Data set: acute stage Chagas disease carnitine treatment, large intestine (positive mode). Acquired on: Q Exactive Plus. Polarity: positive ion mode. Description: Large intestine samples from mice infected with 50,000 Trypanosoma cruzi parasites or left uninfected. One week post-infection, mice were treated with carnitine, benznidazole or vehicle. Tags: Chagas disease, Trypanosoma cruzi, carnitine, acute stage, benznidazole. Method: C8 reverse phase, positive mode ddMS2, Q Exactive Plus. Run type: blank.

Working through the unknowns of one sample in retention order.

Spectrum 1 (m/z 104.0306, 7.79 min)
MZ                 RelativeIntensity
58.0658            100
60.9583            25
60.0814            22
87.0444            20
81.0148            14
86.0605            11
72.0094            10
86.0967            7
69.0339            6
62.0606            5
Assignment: Not annotated.

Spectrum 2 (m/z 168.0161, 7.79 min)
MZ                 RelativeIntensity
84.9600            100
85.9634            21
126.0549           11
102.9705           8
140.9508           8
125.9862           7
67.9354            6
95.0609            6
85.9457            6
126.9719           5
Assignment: Likely inorganic or metal-containing ion. Estimated probability 0.80.

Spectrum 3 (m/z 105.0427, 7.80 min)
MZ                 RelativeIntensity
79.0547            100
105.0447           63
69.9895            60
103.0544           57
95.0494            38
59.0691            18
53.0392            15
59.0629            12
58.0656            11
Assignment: Unknown.

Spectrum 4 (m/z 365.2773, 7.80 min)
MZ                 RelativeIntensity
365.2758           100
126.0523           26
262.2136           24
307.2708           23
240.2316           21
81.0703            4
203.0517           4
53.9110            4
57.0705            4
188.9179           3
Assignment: Likely Lauramidopropyl betaine, CCCCCCCCCCCC(=O)NCCC[N+](C)(C)CC(=O)[O-] or a close isomer (C19H38N2O3, [M+Na]+). Class: Carboxylic acids and derivatives. Estimated probability 0.90.
Peaks:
- m/z 365.2758 C19H38N2NaO3+ (precursor)
- m/z 262.2136 C15H29NNaO+
- m/z 240.2316 C15H30NO+
- m/z 126.0523 C4H9NNaO2+
- m/z 81.0703 C6H9+
- m/z 57.0705 C4H9+
Candidates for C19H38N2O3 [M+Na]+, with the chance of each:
- Lauramidopropyl betaine, CCCCCCCCCCCC(=O)NCCC[N+](C)(C)CC(=O)[O-]: 0.90
- not listed: 0.10

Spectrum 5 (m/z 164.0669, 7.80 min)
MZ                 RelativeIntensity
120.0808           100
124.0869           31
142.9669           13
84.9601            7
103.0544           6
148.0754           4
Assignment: Low-mass fragments fit 103.0544 C8H7+.

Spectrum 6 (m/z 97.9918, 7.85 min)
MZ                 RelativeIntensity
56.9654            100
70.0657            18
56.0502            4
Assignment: Likely inorganic or metal-containing ion. Estimated probability 0.80.

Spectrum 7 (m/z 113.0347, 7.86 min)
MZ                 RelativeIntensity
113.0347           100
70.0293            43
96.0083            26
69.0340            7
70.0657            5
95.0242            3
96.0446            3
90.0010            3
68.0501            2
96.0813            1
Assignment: [M+H]+ of C4H4N2O2, probably Uracil, O=c1cc[nH]c(=O)[nH]1. Class: Diazines. Estimated probability 0.79.
Peaks:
- m/z 113.0347 C4H5N2O2+ (precursor)
- m/z 96.0083 C4H2NO2+ loss of NH3
- m/z 95.0242 C4H3N2O+ loss of H2O
- m/z 70.0293 C3H4NO+ loss of HNCO
Candidates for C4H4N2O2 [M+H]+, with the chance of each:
- Uracil, O=c1cc[nH]c(=O)[nH]1: 0.79
- not listed: 0.21

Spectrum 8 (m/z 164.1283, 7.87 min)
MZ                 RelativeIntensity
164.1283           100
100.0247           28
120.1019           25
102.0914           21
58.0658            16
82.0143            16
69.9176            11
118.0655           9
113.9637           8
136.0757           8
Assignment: Tentative composition C7H18NO3+. The call may need more than this one scan.

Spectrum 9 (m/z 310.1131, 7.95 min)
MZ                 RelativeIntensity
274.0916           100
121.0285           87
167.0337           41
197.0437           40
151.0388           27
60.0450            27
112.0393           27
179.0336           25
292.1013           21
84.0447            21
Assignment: Tentatively N-acetylneuraminate, CC(=O)NC1C(O)CC(O)(C(=O)O)OC1C(O)C(O)CO (C11H19NO9, [M+H]+). Class: Organooxygen compounds. Estimated probability 0.68.
Peaks:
- m/z 274.0916 C11H16NO7+ loss of 2 H2O
- m/z 197.0437 C9H9O5+
- m/z 179.0336 C9H7O4+
- m/z 167.0337 C8H7O4+
- m/z 151.0388 C8H7O3+
- m/z 121.0285 C7H5O2+
- m/z 112.0393 C5H6NO2+
- m/z 84.0447 C4H6NO+
- m/z 60.0450 C2H6NO+
Candidates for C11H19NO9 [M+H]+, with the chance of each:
- N-acetylneuraminate, CC(=O)NC1C(O)CC(O)(C(=O)O)OC1C(O)C(O)CO: 0.68
- Aceneuramic acid, CC(=O)NC(C(O)CC(=O)C(=O)O)C(O)C(O)C(O)CO: 0.06
- not listed: 0.26

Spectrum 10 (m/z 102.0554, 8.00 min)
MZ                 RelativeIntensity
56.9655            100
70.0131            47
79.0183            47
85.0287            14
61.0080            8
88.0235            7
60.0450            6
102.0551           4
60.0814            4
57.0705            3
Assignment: Neutral losses: NH3 to 85.0287. Low-mass fragments fit 85.0287 C4H5O2+.

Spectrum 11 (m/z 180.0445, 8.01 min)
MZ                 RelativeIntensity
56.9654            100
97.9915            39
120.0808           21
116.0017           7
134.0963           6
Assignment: Likely calcium adduct ion: CaC6H10N3O+. Estimated probability 0.77.

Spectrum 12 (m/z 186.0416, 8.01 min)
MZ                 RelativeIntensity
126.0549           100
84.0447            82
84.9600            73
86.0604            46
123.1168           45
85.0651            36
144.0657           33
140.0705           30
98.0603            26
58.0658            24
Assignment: Low-mass fragments fit 126.0549 C6H8NO2+, 98.0603 C5H8NO+, 84.0447 C4H6NO+.

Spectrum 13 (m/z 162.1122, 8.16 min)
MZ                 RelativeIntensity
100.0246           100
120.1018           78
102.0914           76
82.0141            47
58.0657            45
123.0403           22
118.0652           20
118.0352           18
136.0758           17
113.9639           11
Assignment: Tentative composition C7H16NO3+. Some main peaks are unassigned, so the spectrum may be mixed.

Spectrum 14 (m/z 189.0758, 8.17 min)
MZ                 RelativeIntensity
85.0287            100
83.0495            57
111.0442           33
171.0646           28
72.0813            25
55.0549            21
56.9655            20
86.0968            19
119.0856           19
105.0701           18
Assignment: Neutral losses: H2O to 171.0646. Low-mass fragments fit 119.0856 C9H11+, 111.0442 C6H7O2+, 85.0287 C4H5O2+, 83.0495 C5H7O+.

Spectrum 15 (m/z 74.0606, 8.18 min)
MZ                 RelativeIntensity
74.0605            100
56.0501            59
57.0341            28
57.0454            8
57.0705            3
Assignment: Tentative composition C3H8NO+. Estimated probability 0.89.
Peaks:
- m/z 74.0605 C3H8NO+ (precursor)
- m/z 57.0341 C3H5O+ loss of NH3
- m/z 56.0501 C3H6N+ loss of H2O
Candidates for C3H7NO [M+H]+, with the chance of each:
- 2-aminoprop-2-en-1-ol, C=C(N)CO: 0.15
- N-Methylacetamide, CNC(C)=O: 0.11
- Propanamide, CCC(N)=O: 0.09
- 3-aminoprop-2-en-1-ol, NC=CCO: 0.08
- Aminoacetone, CC(=O)CN: 0.07
- not listed: 0.50

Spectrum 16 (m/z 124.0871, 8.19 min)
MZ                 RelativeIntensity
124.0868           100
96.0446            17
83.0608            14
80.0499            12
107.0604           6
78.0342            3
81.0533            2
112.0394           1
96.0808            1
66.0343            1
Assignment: Composition C6H10N3+; not identified further. Estimated probability 1.00.
Peaks:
- m/z 124.0868 C6H10N3+ (precursor)
- m/z 107.0604 C6H7N2+ loss of NH3
- m/z 83.0608 C4H7N2+ loss of C2H3N
- m/z 80.0499 C5H6N+ loss of CH4N2
- m/z 78.0342 C5H4N+ loss of CH6N2
- m/z 66.0343 C4H4N+ loss of C2H6N2

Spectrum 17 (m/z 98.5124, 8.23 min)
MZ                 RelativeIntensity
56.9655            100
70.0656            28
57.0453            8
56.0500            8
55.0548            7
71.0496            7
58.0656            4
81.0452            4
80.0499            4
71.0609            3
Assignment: Unassigned.

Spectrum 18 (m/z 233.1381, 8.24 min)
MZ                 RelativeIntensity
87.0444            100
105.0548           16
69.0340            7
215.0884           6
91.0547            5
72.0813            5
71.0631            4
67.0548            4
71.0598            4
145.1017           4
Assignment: Ion C11H21O5+, likely [M+H]+ of C11H20O5; structure open. Estimated probability 0.81.
Peaks:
- m/z 105.0548 C4H9O3+
- m/z 91.0547 C7H7+
- m/z 87.0444 C4H7O2+
- m/z 69.0340 C4H5O+
- m/z 67.0548 C5H7+
Candidates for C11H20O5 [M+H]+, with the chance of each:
- CC(O)CC(=O)OC(C)CC(=O)OC(C)C (in silico): 0.10
- not listed: 0.90

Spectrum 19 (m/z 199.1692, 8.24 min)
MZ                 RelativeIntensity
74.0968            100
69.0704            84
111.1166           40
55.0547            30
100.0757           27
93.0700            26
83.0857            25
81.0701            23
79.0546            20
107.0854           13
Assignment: Ion C12H23O2+, likely [M+H]+ of C12H22O2; structure open. Estimated probability 0.79.
Peaks:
- m/z 111.1166 C8H15+ loss of C4H8O2
- m/z 107.0854 C8H11+ loss of C4H12O2
- m/z 93.0700 C7H9+
- m/z 83.0857 C6H11+
- m/z 81.0701 C6H9+
- m/z 79.0546 C6H7+
- m/z 69.0704 C5H9+
- m/z 55.0547 C4H7+

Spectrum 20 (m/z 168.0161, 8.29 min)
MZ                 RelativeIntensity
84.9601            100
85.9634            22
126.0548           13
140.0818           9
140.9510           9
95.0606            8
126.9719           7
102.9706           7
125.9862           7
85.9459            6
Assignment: Likely inorganic or metal-containing ion. Estimated probability 0.80.

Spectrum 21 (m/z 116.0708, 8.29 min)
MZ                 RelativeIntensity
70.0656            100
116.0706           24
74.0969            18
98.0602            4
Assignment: Likely Proline, O=C(O)C1CCCN1 or a close isomer (C5H9NO2, [M+H]+). Class: Carboxylic acids and derivatives. Estimated probability 0.81.
Peaks:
- m/z 116.0706 C5H10NO2+ (precursor)
- m/z 70.0656 C4H8N+ loss of CH2O2
Candidates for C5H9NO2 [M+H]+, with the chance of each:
- Proline, O=C(O)C1CCCN1: 0.40
- 2-(prop-1-enylamino)acetic acid, CC=CNCC(=O)O: 0.03
- not listed: 0.57

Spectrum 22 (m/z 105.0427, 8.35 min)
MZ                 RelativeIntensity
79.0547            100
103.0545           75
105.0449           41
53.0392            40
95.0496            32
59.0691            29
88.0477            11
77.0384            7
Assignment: Low-mass fragments fit 77.0384 C6H5+.

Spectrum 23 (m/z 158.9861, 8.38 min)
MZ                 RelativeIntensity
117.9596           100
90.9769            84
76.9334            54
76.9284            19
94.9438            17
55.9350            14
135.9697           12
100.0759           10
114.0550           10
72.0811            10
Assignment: Likely inorganic or metal-containing ion. Estimated probability 0.80.

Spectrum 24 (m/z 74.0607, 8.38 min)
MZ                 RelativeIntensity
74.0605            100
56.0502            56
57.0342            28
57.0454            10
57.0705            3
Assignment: Tentative composition C3H8NO+. Estimated probability 0.89.
Peaks:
- m/z 74.0605 C3H8NO+ (precursor)
- m/z 57.0342 C3H5O+ loss of NH3
- m/z 56.0502 C3H6N+ loss of H2O
Candidates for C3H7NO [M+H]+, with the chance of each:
- 2-aminoprop-2-en-1-ol, C=C(N)CO: 0.15
- N-Methylacetamide, CNC(C)=O: 0.11
- Propanamide, CCC(N)=O: 0.09
- 3-aminoprop-2-en-1-ol, NC=CCO: 0.08
- Aminoacetone, CC(=O)CN: 0.07
- not listed: 0.50

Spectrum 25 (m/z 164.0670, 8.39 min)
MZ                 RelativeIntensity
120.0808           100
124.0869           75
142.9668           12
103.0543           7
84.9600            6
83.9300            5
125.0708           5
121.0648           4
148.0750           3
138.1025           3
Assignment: Low-mass fragments fit 103.0543 C8H7+.

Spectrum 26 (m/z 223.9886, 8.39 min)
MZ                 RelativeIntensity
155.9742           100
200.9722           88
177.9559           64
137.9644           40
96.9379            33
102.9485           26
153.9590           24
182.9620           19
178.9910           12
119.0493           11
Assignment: Likely inorganic or metal-containing ion. Estimated probability 0.80.

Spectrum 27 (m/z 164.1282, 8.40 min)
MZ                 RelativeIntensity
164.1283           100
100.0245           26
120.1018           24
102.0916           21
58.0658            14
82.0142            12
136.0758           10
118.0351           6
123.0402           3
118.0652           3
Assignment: Tentative composition C7H18NO3+. The call may need more than this one scan.

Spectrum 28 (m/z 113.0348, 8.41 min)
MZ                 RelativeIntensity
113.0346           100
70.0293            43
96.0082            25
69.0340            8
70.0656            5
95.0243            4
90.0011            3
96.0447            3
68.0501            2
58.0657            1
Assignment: [M+H]+ of C4H4N2O2, probably Uracil, O=c1cc[nH]c(=O)[nH]1. Class: Diazines. Estimated probability 0.79.
Peaks:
- m/z 113.0346 C4H5N2O2+ (precursor)
- m/z 96.0082 C4H2NO2+ loss of NH3
- m/z 95.0243 C4H3N2O+ loss of H2O
- m/z 70.0293 C3H4NO+ loss of HNCO
Candidates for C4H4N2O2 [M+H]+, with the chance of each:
- Uracil, O=c1cc[nH]c(=O)[nH]1: 0.79
- not listed: 0.21

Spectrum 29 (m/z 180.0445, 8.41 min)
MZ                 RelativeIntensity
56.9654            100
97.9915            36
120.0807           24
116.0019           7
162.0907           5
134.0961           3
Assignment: Likely calcium adduct ion: CaC6H10N3O+. Estimated probability 0.77.

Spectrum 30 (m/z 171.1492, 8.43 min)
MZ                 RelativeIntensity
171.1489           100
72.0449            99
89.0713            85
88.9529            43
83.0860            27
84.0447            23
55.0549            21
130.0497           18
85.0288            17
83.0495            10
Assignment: Tentatively 3-Cyclohexyl-1,1-dimethylurea, CN(C)C(=O)NC1CCCCC1 (C9H18N2O, [M+H]+). Estimated probability 0.55.
Peaks:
- m/z 171.1489 C9H19N2O+ (precursor)
- m/z 89.0713 C3H9N2O+ loss of C6H10
- m/z 84.0447 C4H6NO+ loss of C5H13N
- m/z 83.0860 C6H11+ loss of C3H8N2O
- m/z 83.0495 C5H7O+ loss of C4H12N2
- m/z 72.0449 C3H6NO+ loss of C6H13N
- m/z 55.0549 C4H7+
Candidates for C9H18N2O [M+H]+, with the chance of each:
- 3-Cyclohexyl-1,1-dimethylurea, CN(C)C(=O)NC1CCCCC1: 0.55
- not listed: 0.45
